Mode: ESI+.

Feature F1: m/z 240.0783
70.0654:8[C4H8N+ loss of C8H7ClO2] 84.0809:10[C5H10N+ loss of C7H5ClO2] 89.0599:8 111.0438:25[C6H7O2+ loss of C6H8ClN] 142.0776:15[C11H10+•] 163.0302:22[C10H8Cl+ loss of C2H7NO2] 172.0962:10 177.0466:69[C11H10Cl+ loss of CH5NO2] 179.0258:35[C10H8ClO+ loss of C2H7NO] 194.9434:30 205.0418:100[C12H10ClO+ loss of H2O + NH3] 217.9594:9 223.0524:94[C12H12ClO2+ loss of NH3] 240.0782:83[C12H15ClNO2+ (precursor)]
Result: Tentatively Hydroxynorketamine, NC1(c2ccccc2Cl)CCCC(O)C1=O (C12H14ClNO2, [M+H]+). Likely class: Benzene and substituted derivatives. Confidence 0.60. Retention time: 64 s.
Chance of each structure for C12H14ClNO2 [M+H]+: 60% Hydroxynorketamine, NC1(c2ccccc2Cl)CCCC(O)C1=O; 40% something else

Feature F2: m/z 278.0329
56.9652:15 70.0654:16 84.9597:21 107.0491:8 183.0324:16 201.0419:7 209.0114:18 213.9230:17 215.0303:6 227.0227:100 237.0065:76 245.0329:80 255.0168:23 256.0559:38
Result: By mass alone: 107.0491 C7H7O+, 70.0654 C4H8N+. Retention time: 86 s.

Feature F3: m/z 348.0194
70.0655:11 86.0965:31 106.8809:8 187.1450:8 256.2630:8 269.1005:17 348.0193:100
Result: The ion is C11H11N5NaO3S2+. This ion alone may not settle the call. Retention time: 86 s.

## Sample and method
Source: Mus musculus
Instrument: Q Exactive
Preparation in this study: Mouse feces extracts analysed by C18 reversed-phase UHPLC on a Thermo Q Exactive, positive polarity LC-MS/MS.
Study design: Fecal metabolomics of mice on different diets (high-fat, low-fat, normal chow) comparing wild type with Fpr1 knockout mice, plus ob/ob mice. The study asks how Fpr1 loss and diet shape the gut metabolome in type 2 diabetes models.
Sample metadata: material: feces; medium: high-fat diet
Study: SEED - Fpr1
Repository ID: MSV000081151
